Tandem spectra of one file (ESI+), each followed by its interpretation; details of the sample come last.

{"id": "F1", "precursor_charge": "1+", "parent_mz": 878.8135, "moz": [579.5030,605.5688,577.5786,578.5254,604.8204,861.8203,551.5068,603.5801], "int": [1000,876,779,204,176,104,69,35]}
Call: Tentative composition C55H108NO6+. tR 1730 s.

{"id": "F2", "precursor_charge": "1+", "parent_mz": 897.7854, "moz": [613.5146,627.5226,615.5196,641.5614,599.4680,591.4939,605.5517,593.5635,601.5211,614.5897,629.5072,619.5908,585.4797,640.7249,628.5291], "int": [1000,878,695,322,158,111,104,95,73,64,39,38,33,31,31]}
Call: Tentative composition C56H106NaO6+. This scan alone may not settle the call. tR 1732 s.

{"id": "F3", "precursor_charge": "1+", "parent_mz": 668.6319, "moz": [369.3141,650.6060,311.2835,651.5680], "int": [1000,68,53,42], "label": ["C26H41O+","","",""]}
Call: Lipid CE 18:1 (C45H78O2, [M+NH4]+); chains and positions are not fixed. This scan alone may not settle the call. tR 1737 s.

{"id": "F4", "precursor_charge": "1+", "parent_mz": 1019.9481, "moz": [369.3523,737.7299,651.6088,731.6833,649.6145,689.6555,663.7374,743.6909,363.3196,717.6850,697.6965], "int": [1000,315,283,146,119,48,42,41,40,39,34], "label": ["C27H45+","","C45H79O2+","","","C49H85O+","C46H95O+","","","",""]}
Call: C72H123O2+; most likely C72H122O2 as [M+H]+. No structure assigned. This scan alone may not settle the call. tR 1741 s.
Candidates for C72H122O2 [M+H]+, with the chance of each: CC(C)CCCC(C)C1CCC2C3CC=C4CC(CCCCCCCCC=CCCCCCCCC(=O)OC5CCC6(C)C(=CCC7C6CCC6(C)C(C(C)CCCC(C)C)CCC76)C5)CCC4(C)C3CCC12C, p=25% | not listed, p=75%

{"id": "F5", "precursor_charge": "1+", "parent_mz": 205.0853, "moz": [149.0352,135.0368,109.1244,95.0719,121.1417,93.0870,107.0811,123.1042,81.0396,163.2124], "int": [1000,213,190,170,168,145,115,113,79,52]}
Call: Tentative composition C12H13O3+. This scan alone may not settle the call. Much of the strong signal is not assigned to this ion. tR 1742 s.

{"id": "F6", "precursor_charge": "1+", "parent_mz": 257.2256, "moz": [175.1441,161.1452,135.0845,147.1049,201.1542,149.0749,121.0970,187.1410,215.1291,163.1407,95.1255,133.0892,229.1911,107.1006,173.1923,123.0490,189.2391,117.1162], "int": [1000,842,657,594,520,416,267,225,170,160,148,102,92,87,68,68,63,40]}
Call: Composition C19H29+; not identified further. This scan alone may not settle the call. Much of the strong signal is not assigned to this ion. tR 1746 s.

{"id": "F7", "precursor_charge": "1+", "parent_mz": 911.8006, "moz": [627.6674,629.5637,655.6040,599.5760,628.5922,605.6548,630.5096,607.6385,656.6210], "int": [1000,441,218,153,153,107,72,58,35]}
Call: Composition C57H108NaO6+; not identified further. This scan alone may not settle the call. tR 1750 s.

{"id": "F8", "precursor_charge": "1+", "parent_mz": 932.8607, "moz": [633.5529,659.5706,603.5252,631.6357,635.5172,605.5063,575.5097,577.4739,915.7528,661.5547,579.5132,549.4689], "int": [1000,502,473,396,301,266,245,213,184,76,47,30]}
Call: Composition C59H114NO6+; not identified further. tR 1753 s.

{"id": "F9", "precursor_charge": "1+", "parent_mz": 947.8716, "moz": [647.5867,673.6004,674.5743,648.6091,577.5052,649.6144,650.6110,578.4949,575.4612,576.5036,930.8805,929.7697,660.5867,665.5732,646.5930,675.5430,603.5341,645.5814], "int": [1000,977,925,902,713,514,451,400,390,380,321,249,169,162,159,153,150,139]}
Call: Tentative composition C59H115N2O6+. This scan alone may not settle the call. tR 1754 s.

{"id": "F10", "precursor_charge": "1+", "parent_mz": 906.8448, "moz": [605.6570,607.5754,633.6137,577.5762,889.8303,579.5715], "int": [1000,573,236,169,55,32], "label": ["C42H85O+","","","","",""]}
Call: C57H112NO6+; most likely C57H108O6 as [M+NH4]+. No structure assigned. This scan alone may not settle the call. tR 1758 s.

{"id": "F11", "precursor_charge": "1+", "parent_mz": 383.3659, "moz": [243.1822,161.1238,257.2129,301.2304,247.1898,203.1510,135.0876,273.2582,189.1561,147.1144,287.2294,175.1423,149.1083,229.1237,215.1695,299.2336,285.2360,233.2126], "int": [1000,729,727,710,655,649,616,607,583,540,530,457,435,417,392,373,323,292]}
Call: Composition C28H47+; not identified further. This scan alone may not settle the call. Much of the strong signal is not assigned to this ion. tR 1761 s.

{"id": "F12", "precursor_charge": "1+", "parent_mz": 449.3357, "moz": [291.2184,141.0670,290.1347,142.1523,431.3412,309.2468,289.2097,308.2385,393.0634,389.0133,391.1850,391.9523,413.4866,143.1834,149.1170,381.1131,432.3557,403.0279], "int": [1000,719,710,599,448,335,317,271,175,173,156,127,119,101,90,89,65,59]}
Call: Tentative composition C26H45N2O4+. tR 1762 s.

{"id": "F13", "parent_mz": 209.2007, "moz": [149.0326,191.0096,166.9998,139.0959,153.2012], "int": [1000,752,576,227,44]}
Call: Composition C13H25N2+; not identified further. This scan alone may not settle the call. Much of the strong signal is not assigned to this ion. tR 1780 s.

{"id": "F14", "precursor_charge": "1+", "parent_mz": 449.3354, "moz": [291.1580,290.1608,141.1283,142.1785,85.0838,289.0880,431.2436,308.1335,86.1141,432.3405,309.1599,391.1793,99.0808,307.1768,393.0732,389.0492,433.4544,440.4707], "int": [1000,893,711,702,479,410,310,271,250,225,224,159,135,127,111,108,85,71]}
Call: Tentative composition C26H45N2O4+. This scan alone may not settle the call. tR 1799 s.

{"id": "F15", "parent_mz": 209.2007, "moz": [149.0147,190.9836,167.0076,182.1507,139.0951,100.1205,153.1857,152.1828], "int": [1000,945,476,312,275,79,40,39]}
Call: Composition C13H25N2+; not identified further. This scan alone may not settle the call. Much of the strong signal is not assigned to this ion. tR 1804 s.

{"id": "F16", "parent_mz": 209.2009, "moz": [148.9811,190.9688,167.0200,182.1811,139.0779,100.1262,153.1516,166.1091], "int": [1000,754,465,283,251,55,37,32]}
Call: Reads as siloxane background ion. This scan alone may not settle the call. tR 1834 s.

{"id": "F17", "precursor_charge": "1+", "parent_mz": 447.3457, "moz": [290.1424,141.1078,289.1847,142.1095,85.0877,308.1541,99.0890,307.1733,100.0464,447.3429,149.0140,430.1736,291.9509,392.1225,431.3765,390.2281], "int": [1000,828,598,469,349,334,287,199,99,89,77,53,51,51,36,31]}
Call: Tentative composition C28H47O4+. This scan alone may not settle the call. Much of the strong signal is not assigned to this ion. tR 1839 s.

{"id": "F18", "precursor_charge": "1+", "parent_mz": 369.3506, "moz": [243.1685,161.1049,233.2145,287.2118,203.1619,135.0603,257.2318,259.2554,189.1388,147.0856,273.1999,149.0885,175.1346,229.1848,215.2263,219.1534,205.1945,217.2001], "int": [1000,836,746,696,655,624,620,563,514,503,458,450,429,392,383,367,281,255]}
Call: Composition C27H45+; not identified further. This scan alone may not settle the call. Much of the strong signal is not assigned to this ion. tR 1840 s.

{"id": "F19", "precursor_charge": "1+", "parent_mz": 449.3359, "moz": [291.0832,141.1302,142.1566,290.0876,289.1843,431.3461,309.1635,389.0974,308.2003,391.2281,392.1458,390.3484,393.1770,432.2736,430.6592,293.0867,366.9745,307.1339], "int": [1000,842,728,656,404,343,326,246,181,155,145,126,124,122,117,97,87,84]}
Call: Tentative composition C26H45N2O4+. This scan alone may not settle the call. Much of the strong signal is not assigned to this ion. tR 1845 s.

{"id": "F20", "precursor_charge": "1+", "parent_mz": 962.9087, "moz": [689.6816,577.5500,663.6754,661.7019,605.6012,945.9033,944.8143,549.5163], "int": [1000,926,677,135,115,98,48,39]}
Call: Composition C61H120NO6+; not identified further. This scan alone may not settle the call. tR 1850 s.

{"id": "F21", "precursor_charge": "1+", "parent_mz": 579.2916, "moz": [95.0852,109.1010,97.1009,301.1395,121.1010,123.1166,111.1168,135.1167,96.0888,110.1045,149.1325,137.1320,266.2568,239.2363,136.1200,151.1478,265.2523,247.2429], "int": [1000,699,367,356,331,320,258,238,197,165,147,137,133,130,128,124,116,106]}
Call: Low-mass fragments fit 151.1478 C11H19+, 149.1325 C11H17+, 137.1320 C10H17+, 135.1167 C10H15+, 123.1166 C9H15+, 121.1010 C9H13+, 111.1168 C8H15+, 109.1010 C8H13+, 97.1009 C7H13+, 95.0852 C7H11+. Ranked ion formulas (unconfirmed): C27H48O11P+ 0.23. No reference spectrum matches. tR 1851 s.

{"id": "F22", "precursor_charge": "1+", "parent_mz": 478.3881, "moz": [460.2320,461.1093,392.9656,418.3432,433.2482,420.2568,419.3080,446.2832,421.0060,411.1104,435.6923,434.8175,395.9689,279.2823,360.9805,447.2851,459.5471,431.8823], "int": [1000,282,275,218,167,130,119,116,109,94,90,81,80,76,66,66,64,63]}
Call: Tentative composition C29H52NO4+. This scan alone may not settle the call. Much of the strong signal is not assigned to this ion. tR 1874 s.

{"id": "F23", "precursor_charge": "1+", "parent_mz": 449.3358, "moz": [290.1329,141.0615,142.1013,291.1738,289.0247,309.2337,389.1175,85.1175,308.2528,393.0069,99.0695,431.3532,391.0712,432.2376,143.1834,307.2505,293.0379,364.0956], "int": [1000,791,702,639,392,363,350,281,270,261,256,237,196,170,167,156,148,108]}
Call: Tentative composition C26H45N2O4+. This scan alone may not settle the call. Much of the strong signal is not assigned to this ion. tR 1879 s.

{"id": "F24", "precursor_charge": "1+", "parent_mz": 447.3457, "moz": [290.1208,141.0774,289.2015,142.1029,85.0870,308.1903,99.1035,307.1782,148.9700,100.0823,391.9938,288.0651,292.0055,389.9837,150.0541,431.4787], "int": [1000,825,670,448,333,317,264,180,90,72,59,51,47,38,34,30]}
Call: Tentative composition C28H47O4+. This scan alone may not settle the call. Much of the strong signal is not assigned to this ion. tR 1882 s.

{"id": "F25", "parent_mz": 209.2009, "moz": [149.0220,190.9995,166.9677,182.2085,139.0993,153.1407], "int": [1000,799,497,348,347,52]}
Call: Tentative composition C13H25N2+. Possibly formed in the source. Much of the strong signal is not assigned to this ion. tR 1901 s.

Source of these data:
Sample origin: Homo sapiens
Preparation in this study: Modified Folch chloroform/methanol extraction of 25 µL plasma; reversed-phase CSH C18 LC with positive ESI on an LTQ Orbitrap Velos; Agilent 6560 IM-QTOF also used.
This injection: extract: modified Folch chloroform/methanol; method: LC-MS positive mode, Orbitrap Velos, CSH column; material: plasma
Dataset: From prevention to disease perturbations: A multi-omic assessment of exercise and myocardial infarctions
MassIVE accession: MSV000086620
